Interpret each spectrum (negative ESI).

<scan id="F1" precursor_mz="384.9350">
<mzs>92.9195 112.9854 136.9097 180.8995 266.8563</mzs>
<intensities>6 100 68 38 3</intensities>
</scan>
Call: Likely inorganic or metal-containing ion. The spectrum may be mixed. Elutes at 0.1 min. Collision energy 30.

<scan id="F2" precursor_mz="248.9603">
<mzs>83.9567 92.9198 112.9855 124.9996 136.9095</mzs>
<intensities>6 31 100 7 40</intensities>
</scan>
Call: Likely inorganic or metal-containing ion. Elutes at 0.1 min. Collision energy 30.

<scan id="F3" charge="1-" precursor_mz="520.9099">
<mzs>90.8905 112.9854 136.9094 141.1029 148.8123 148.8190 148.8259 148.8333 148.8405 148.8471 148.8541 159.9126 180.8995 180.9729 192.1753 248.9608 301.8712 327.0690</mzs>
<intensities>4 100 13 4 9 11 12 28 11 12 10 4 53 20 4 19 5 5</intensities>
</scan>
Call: Likely inorganic or metal-containing ion. Elutes at 0.1 min. Collision energy 30.

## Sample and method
Sample origin: Helicoverpa armigera
Acquired on: Thermo Fusion Tribrid Orbitrap
Preparation in this study: Lipids extracted from whole larvae with MTBE/methanol/water (Matyash); reversed-phase UPLC, Orbitrap Fusion Tribrid, ESI positive and negative modes, MS1 120,000 resolution, data-dependent MS/MS.
Medium: artificial diet
Material: whole larvae
Method: negative mode
Time: early response (0.5-6 h)
Treatment: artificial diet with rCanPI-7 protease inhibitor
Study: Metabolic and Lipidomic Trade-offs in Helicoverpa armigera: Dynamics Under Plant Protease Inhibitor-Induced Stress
